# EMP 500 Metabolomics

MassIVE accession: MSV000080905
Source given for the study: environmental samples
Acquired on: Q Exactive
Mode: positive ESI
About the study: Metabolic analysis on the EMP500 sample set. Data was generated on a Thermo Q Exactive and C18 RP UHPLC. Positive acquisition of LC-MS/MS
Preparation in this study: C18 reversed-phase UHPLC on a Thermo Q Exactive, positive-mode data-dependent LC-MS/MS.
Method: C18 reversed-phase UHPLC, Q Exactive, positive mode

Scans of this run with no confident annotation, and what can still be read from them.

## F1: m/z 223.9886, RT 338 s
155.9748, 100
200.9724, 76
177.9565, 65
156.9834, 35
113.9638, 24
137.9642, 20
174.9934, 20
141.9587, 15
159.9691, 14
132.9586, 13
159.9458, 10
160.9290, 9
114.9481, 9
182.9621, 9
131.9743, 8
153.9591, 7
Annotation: Likely inorganic or metal-containing ion. Confidence 0.80.

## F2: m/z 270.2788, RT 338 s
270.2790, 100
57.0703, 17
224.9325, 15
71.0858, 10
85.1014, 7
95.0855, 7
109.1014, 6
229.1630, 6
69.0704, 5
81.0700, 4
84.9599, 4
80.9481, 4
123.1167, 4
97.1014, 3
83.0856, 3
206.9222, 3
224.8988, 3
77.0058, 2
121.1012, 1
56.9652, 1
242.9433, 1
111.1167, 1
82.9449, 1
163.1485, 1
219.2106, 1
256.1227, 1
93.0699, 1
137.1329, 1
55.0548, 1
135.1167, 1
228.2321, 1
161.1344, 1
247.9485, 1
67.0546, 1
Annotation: Tentative composition C17H36NO+. Confidence 0.88.
Annotated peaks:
  m/z 55.0548 C4H7+
  m/z 57.0703 C4H9+
  m/z 67.0546 C5H7+
  m/z 69.0704 C5H9+
  m/z 71.0858 C5H11+
  m/z 81.0700 C6H9+
  m/z 83.0856 C6H11+
  m/z 85.1014 C6H13+
  m/z 93.0699 C7H9+
  m/z 95.0855 C7H11+
  m/z 97.1014 C7H13+
  m/z 109.1014 C8H13+
  m/z 111.1167 C8H15+
  m/z 121.1012 C9H13+
  m/z 123.1167 C9H15+
  m/z 135.1167 C10H15+
  m/z 137.1329 C10H17+
  m/z 228.2321 C14H30NO+ loss of C3H6
  m/z 270.2790 C17H36NO+ (precursor)

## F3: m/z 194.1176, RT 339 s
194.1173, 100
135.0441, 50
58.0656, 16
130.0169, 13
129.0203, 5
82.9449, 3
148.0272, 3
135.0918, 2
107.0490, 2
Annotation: The ion is C11H16NO2+. A better scan would help confirm this. Confidence 0.98.
Annotated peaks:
  m/z 58.0656 C3H8N+
  m/z 107.0490 C7H7O+ loss of C4H9NO
  m/z 135.0441 C8H7O2+ loss of C3H9N
  m/z 194.1173 C11H16NO2+ (precursor)
Structure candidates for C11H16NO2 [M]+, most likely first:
  (4-carboxyphenyl)methyl-trimethylazanium, C[N+](C)(C)Cc1ccc(C(=O)O)cc1, p=37%
  none of these, p=63%

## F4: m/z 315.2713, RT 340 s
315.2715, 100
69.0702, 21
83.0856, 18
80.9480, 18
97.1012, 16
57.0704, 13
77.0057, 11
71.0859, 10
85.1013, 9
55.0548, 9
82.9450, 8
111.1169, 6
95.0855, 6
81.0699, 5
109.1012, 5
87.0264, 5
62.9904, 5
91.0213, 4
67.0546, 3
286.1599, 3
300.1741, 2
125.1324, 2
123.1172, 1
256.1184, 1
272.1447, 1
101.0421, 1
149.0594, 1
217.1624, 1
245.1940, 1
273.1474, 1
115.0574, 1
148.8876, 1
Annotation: Fragments with one fitting formula: 125.1324 C9H17+, 111.1169 C8H15+, 109.1012 C8H13+, 97.1012 C7H13+, 95.0855 C7H11+, 85.1013 C6H13+, 83.0856 C6H11+, 81.0699 C6H9+, 71.0859 C5H11+, 69.0702 C5H9+, 67.0546 C5H7+, 57.0704 C4H9+, 55.0548 C4H7+. Formula: undetermined. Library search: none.

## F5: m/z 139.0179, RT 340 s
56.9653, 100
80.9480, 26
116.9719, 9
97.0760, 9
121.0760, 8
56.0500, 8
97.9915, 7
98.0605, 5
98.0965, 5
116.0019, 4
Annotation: Likely inorganic or metal-containing ion. A better scan would help confirm this. Confidence 0.78.

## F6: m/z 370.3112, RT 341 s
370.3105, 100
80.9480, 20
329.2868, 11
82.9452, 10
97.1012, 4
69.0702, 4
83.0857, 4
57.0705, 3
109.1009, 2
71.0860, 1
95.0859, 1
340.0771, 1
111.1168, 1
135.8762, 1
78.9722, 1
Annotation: Tentative composition C25H40NO+. Possibly formed in the source.

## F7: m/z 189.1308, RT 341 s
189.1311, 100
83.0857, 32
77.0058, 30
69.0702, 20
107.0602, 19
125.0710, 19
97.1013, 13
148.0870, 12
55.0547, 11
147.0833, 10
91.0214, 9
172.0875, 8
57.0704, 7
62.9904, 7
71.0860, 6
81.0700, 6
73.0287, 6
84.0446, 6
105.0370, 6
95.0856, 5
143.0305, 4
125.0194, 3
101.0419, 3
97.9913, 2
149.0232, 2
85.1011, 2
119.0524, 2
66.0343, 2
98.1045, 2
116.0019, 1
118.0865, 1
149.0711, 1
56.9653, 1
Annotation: C10H21OS+; most likely C10H20OS as [M+H]+. No structure assigned. Confidence 0.90.
Annotated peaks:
  m/z 55.0547 C4H7+
  m/z 57.0704 C4H9+
  m/z 62.9904 CH3OS+
  m/z 69.0702 C5H9+
  m/z 71.0860 C5H11+
  m/z 77.0058 C2H5OS+
  m/z 81.0700 C6H9+
  m/z 83.0857 C6H11+
  m/z 85.1011 C6H13+
  m/z 91.0214 C3H7OS+ loss of C7H14
  m/z 95.0856 C7H11+ loss of C3H10OS
  m/z 97.1013 C7H13+ loss of C3H8OS
  m/z 101.0419 C5H9S+ loss of C5H12O
  m/z 105.0370 C4H9OS+ loss of C6H12
  m/z 119.0524 C5H11OS+ loss of C5H10
  m/z 147.0833 C7H15OS+ loss of C3H6
  m/z 189.1311 C10H21OS+ (precursor)

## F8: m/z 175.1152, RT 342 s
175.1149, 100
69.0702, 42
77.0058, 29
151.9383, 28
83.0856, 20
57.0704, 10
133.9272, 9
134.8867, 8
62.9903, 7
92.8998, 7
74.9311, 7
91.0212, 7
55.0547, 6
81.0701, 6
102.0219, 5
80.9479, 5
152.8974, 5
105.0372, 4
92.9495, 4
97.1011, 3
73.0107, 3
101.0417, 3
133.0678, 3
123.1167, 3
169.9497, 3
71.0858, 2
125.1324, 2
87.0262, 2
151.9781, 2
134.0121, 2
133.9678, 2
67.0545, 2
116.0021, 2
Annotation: Tentative composition C9H19OS+. Confidence 0.55.
Annotated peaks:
  m/z 55.0547 C4H7+
  m/z 57.0704 C4H9+
  m/z 62.9903 CH3OS+
  m/z 67.0545 C5H7+
  m/z 69.0702 C5H9+
  m/z 71.0858 C5H11+
  m/z 73.0107 C3H5S+
  m/z 77.0058 C2H5OS+ loss of C7H14
  m/z 81.0701 C6H9+ loss of C3H10OS
  m/z 83.0856 C6H11+ loss of C3H8OS
  m/z 87.0262 C4H7S+ loss of C5H12O
  m/z 91.0212 C3H7OS+ loss of C6H12
  m/z 97.1011 C7H13+ loss of C2H6OS
  m/z 101.0417 C5H9S+ loss of C4H10O
  m/z 105.0372 C4H9OS+ loss of C5H10
  m/z 123.1167 C9H15+ loss of H4OS
  m/z 125.1324 C9H17+ loss of H2OS
  m/z 133.0678 C6H13OS+ loss of C3H6
  m/z 175.1149 C9H19OS+ (precursor)
Structure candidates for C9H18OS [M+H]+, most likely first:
  CCCCCCCCC=S=O (in silico), p=13%
  none of these, p=87%

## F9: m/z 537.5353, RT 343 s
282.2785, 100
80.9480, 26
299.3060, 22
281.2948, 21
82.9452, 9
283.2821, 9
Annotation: Tentatively N-[2-(hexadecanoylamino)ethyl]hexadecanamide, CCCCCCCCCCCCCCCC(=O)NCCNC(=O)CCCCCCCCCCCCCCC or a related isomer (C34H68N2O2, [M+H]+). A better scan would help confirm this. Confidence 0.63.
Annotated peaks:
  m/z 281.2948 C18H37N2+
  m/z 282.2785 C18H36NO+
  m/z 299.3060 C18H39N2O+
Structure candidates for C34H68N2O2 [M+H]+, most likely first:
  N-[2-(hexadecanoylamino)ethyl]hexadecanamide, CCCCCCCCCCCCCCCC(=O)NCCNC(=O)CCCCCCCCCCCCCCC, p=63%
  2-hexyl-N-[2-(2-hexyldecanoylamino)ethyl]decanamide, CCCCCCCCC(CCCCCC)C(=O)NCCNC(=O)C(CCCCCC)CCCCCCCC, p=4%
  none of these, p=33%

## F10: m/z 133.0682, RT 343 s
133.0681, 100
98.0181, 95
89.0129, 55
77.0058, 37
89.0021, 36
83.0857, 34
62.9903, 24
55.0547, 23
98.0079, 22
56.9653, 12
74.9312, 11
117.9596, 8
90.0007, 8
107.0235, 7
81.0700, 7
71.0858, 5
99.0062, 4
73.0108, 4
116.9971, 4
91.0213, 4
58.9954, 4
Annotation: C6H13OS+; most likely C6H12OS as [M+H]+. No structure assigned.

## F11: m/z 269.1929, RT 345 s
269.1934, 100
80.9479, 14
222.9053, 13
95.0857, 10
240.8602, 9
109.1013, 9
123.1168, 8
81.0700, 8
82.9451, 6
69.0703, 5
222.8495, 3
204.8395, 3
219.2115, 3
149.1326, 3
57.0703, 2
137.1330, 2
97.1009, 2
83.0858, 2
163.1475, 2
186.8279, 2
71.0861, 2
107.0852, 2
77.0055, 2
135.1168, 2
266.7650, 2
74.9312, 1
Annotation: Fragments with one fitting formula: 149.1326 C11H17+, 137.1330 C10H17+, 135.1168 C10H15+, 123.1168 C9H15+, 109.1013 C8H13+, 107.0852 C8H11+, 97.1009 C7H13+, 95.0857 C7H11+, 83.0858 C6H11+, 81.0700 C6H9+, 71.0861 C5H11+, 69.0703 C5H9+, 57.0703 C4H9+. Formula: undetermined. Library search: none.

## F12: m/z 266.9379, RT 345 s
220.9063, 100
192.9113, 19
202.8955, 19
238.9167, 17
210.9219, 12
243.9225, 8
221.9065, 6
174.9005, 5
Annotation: Likely inorganic or metal-containing ion. Confidence 0.80.

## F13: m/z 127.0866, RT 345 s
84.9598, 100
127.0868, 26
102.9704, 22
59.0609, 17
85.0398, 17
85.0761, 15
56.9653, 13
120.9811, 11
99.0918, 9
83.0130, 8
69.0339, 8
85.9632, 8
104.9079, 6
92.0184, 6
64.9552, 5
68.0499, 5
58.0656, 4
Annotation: C6H11N2O+; most likely C6H10N2O as [M+H]+. No structure assigned.

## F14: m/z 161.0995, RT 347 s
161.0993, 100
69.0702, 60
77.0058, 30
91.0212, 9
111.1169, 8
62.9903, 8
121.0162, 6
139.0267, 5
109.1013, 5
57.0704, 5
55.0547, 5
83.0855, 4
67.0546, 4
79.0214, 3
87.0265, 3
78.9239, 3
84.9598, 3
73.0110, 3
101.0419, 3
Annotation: C8H17OS+; most likely C8H16OS as [M+H]+. No structure assigned. Confidence 0.85.
Annotated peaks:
  m/z 55.0547 C4H7+
  m/z 57.0704 C4H9+
  m/z 62.9903 CH3OS+ loss of C7H14
  m/z 67.0546 C5H7+ loss of C3H10OS
  m/z 69.0702 C5H9+ loss of C3H8OS
  m/z 73.0110 C3H5S+ loss of C5H12O
  m/z 77.0058 C2H5OS+ loss of C6H12
  m/z 79.0214 C2H7OS+ loss of C6H10
  m/z 83.0855 C6H11+ loss of C2H6OS
  m/z 87.0265 C4H7S+ loss of C4H10O
  m/z 91.0212 C3H7OS+ loss of C5H10
  m/z 101.0419 C5H9S+ loss of C3H8O
  m/z 109.1013 C8H13+ loss of H4OS
  m/z 111.1169 C8H15+ loss of H2OS
  m/z 161.0993 C8H17OS+ (precursor)
Structure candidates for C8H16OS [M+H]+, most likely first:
  1-sulfinyloctane, CCCCCCCC=S=O, p=22%
  3-butyl-1-oxido-2,3,4,5-tetrahydrothiophen-1-ium, CCCCC1CC[S+]([O-])C1, p=4%
  2,4,6-trimethylthiane 1-oxide, CC1CC(C)S(=O)C(C)C1, p=4%
  none of these, p=70%

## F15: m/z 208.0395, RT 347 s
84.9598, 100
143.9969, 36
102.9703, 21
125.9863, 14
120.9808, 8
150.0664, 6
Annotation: Reads as calcium adduct ion (CaC7H10N3O2+). Confidence 0.80.
